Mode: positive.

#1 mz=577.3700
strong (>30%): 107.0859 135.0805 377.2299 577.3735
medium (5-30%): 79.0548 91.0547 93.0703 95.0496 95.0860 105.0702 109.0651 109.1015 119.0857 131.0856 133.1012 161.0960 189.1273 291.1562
Low-mass fragments fit 135.0805 C9H11O+, 133.1012 C10H13+, 119.0857 C9H11+, 107.0859 C8H11+, 105.0702 C8H9+, 95.0496 C6H7O+, 93.0703 C7H9+, 91.0547 C7H7+. Ranked ion formulas (unconfirmed): C28H53N2O10+, score 0.10. It comes off at 655 s.

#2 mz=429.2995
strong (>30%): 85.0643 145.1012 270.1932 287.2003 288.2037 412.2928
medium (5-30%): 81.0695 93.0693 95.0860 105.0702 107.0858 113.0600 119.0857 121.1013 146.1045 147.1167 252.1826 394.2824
Ion C27H41O4+, likely [M+H]+ of C27H40O4; structure open. Estimated probability 0.78. It comes off at 670 s.

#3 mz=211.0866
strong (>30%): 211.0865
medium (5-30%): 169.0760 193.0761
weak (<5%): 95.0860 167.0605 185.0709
Mass differences fit H2O to 193.0761, C2H2O to 169.0760. Main product ions: 193.0761 C13H9N2+, 185.0709 C11H9N2O+, 169.0760 C11H9N2+, 167.0605 C11H7N2+. [M+H]+ of C13H10N2O, probably 1-acetyl beta carboline, CC(=O)c1nccc2c1[nH]c1ccccc12. Estimated probability 0.74. It comes off at 652 s.
Structure candidates for C13H10N2O [M+H]+, most likely first: 74% 1-acetyl beta carboline, CC(=O)c1nccc2c1[nH]c1ccccc12 | 5% 1-(9H-pyrido[3,4-b]indol-4-yl)ethanone, CC(=O)c1cncc2[nH]c3ccccc3c12 | 21% not listed

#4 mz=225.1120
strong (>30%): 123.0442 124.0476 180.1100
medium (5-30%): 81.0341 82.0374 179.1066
Fragment formulas: 179.1066 C11H15O2+, 123.0442 C7H7O2+, 81.0341 C5H5O+. The ion is C12H17O4+. Some main peaks are unassigned, so the spectrum may be mixed. It comes off at 657 s.

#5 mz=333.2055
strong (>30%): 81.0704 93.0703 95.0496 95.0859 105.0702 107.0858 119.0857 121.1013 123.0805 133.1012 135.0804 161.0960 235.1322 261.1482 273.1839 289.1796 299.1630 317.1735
Mass differences fit C2H4O2 to 273.1839. Fragment formulas: 161.0960 C11H13O+, 95.0496 C6H7O+. Ion C20H29O4+, likely [M+H]+ of C20H28O4; structure open. Estimated probability 0.82. It comes off at 647 s.

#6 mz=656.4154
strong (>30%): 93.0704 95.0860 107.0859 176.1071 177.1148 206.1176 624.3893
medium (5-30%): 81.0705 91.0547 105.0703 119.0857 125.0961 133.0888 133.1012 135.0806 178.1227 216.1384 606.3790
Mass differences fit CH4O to 624.3893. Fragments: 624.3893 C37H54NO7+, 206.1176 C12H16NO2+, 176.1071 C11H14NO+, 107.0859 C8H11+, 95.0860 C7H11+, 93.0704 C7H9+. Best ion formula, uncertain: C38H58NO8+. Estimated probability 0.63. It comes off at 648 s.

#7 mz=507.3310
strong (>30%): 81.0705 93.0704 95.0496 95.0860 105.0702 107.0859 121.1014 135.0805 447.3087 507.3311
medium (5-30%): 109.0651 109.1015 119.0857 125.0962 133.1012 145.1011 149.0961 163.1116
Ion C29H47O7+, likely [M+H]+ of C29H46O7; structure open. This scan alone may not settle the call. Estimated probability 0.81. It comes off at 661 s.

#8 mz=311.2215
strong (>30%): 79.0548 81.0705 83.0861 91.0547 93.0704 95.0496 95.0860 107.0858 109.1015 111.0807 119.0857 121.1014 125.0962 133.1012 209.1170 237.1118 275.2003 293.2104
Mass differences fit H2O to 293.2104, 2 H2O to 275.2003. Fragment formulas: 275.2003 C18H27O2+, 95.0860 C7H11+, 81.0705 C6H9+. The ion is C18H31O4+. Estimated probability 1.00. It comes off at 654 s.

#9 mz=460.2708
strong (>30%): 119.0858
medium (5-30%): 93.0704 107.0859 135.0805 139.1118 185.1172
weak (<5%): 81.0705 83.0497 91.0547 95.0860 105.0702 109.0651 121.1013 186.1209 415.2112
Low-mass fragments fit 139.1118 C9H15O+, 135.0805 C9H11O+, 119.0858 C9H11+, 107.0859 C8H11+, 93.0704 C7H9+. It comes off at 672 s.

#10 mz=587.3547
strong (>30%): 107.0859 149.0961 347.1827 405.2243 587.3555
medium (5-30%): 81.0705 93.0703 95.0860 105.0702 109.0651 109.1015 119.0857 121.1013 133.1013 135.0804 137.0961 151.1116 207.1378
Low-mass fragments fit 149.0961 C10H13O+, 135.0804 C9H11O+, 121.1013 C9H13+, 119.0857 C9H11+, 109.0651 C7H9O+, 107.0859 C8H11+, 95.0860 C7H11+, 93.0703 C7H9+. Ranked ion formulas (unconfirmed): C27H56O11P+, score 0.23; C38H51O3S+, score 0.14; C32H52NaO8+, score 0.10. It comes off at 658 s.

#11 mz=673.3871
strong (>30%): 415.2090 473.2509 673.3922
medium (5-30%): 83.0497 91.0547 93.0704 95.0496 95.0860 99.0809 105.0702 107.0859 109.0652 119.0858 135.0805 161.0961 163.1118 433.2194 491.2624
Low-mass fragments fit 135.0805 C9H11O+, 109.0652 C7H9O+, 107.0859 C8H11+, 105.0702 C8H9+, 95.0860 C7H11+, 95.0496 C6H7O+, 93.0704 C7H9+, 83.0497 C5H7O+. It comes off at 657 s.

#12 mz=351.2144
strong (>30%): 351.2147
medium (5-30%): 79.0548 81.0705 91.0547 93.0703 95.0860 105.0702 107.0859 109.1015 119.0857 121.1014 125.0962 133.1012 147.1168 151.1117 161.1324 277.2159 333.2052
Mass differences fit H2O to 333.2052. Peaks explained: 333.2052 C18H30NaO4+, 107.0859 C8H11+, 105.0702 C8H9+, 95.0860 C7H11+, 93.0703 C7H9+, 81.0705 C6H9+. Best ion formula, uncertain: C18H32NaO5+. Estimated probability 0.58. It comes off at 657 s.

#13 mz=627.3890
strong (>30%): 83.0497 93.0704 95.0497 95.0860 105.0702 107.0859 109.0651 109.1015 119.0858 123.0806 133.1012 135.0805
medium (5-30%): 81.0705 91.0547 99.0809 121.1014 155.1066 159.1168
Ion C35H56NaO8+, likely [M+Na]+ of C35H56O8; structure open. This ion alone may not settle the call. Estimated probability 0.76. It comes off at 655 s.

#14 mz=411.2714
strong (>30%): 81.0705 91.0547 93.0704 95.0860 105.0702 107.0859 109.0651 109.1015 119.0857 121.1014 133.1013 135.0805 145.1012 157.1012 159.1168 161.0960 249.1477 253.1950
Low-mass fragments fit 135.0805 C9H11O+, 133.1013 C10H13+, 121.1014 C9H13+, 119.0857 C9H11+, 107.0859 C8H11+, 95.0860 C7H11+, 93.0704 C7H9+, 81.0705 C6H9+. Ranked ion formulas (unconfirmed): C21H40NaO6+, score 0.16. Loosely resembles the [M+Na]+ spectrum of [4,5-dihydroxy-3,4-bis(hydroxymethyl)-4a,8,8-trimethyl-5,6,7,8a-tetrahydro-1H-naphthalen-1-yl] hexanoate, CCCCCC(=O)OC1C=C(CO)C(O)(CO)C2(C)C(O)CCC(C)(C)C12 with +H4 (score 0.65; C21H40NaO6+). It comes off at 646 s.

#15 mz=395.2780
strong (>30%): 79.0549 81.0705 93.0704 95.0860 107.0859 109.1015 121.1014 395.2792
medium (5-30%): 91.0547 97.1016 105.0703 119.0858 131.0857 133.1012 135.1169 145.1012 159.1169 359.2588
Best ion formula, uncertain: C23H39O5+. Estimated probability 0.64. It comes off at 674 s.

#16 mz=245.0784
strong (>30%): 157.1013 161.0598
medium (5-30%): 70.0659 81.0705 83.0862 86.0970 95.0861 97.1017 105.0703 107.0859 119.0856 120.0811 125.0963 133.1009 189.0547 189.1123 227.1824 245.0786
Low-mass fragments fit 125.0963 C8H13O+, 119.0856 C9H11+, 107.0859 C8H11+, 105.0703 C8H9+, 95.0861 C7H11+, 86.0970 C5H12N+. Ranked ion formulas (unconfirmed): C12H14NaO4+, score 0.09. It comes off at 653 s.

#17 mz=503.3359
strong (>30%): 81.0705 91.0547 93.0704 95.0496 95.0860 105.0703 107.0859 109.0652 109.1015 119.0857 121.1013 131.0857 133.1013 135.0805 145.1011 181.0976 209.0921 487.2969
Low-mass fragments fit 119.0857 C9H11+, 109.1015 C8H13+, 107.0859 C8H11+, 105.0703 C8H9+, 95.0860 C7H11+, 95.0496 C6H7O+, 93.0704 C7H9+, 81.0705 C6H9+. It comes off at 669 s.

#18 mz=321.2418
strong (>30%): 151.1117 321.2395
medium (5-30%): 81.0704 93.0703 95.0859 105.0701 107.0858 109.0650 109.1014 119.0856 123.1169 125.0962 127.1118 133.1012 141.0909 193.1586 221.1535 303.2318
Mass differences fit H2O to 303.2318. Low-mass fragments fit 151.1117 C10H15O+, 133.1012 C10H13+, 127.1118 C8H15O+, 125.0962 C8H13O+, 107.0858 C8H11+, 95.0859 C7H11+, 93.0703 C7H9+, 81.0704 C6H9+. It comes off at 663 s.

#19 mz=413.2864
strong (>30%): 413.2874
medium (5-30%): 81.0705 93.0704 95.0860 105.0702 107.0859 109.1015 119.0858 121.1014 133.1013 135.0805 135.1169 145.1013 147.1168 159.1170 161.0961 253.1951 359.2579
Low-mass fragments fit 133.1013 C10H13+, 121.1014 C9H13+, 119.0858 C9H11+, 109.1015 C8H13+, 107.0859 C8H11+, 95.0860 C7H11+, 93.0704 C7H9+, 81.0705 C6H9+. It comes off at 672 s.

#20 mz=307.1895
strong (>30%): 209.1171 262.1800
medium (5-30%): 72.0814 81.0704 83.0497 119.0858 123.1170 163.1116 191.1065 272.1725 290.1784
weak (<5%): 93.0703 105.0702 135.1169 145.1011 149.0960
The ion is C18H27O4+. This scan alone may not settle the call. Estimated probability 0.93. It comes off at 658 s.

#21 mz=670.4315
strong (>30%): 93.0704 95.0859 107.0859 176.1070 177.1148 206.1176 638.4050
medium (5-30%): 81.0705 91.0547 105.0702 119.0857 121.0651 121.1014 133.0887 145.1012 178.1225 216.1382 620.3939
Best ion formula, uncertain: C39H60NO8+. Estimated probability 0.76. It comes off at 663 s.

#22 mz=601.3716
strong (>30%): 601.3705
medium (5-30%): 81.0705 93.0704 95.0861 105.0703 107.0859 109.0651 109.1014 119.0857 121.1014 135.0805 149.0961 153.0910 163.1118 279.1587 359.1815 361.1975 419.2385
Best ion formula, uncertain: C33H54NaO8+. This scan alone may not settle the call. Estimated probability 0.75. It comes off at 668 s.

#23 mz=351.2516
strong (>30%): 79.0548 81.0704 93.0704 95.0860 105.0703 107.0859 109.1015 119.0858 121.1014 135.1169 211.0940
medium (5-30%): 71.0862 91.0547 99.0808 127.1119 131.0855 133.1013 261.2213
Main product ions: 95.0860 C7H11+, 93.0704 C7H9+, 81.0704 C6H9+. Best ion formula, uncertain: C21H35O4+. Estimated probability 0.74. It comes off at 667 s.

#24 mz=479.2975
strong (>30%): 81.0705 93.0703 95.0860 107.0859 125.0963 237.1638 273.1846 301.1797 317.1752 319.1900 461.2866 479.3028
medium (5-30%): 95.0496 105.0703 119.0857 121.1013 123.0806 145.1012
Low-mass fragments fit 145.1012 C11H13+, 125.0963 C8H13O+, 121.1013 C9H13+, 119.0857 C9H11+, 107.0859 C8H11+, 95.0860 C7H11+, 93.0703 C7H9+, 81.0705 C6H9+. It comes off at 670 s.

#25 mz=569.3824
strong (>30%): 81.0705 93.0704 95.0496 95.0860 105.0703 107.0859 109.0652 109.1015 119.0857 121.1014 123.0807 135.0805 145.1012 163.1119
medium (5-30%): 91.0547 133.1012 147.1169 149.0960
Best ion formula, uncertain: C35H53O6+. Estimated probability 0.84. It comes off at 669 s.

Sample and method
Organism: Streptomyces scabies
Mass spectrometer: Q Exactive
Study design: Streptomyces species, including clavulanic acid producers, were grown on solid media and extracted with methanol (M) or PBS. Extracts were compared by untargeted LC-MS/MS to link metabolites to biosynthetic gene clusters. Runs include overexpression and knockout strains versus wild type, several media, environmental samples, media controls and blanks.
Extract: methanol
Genotype: wild type
Medium: OBA
Title: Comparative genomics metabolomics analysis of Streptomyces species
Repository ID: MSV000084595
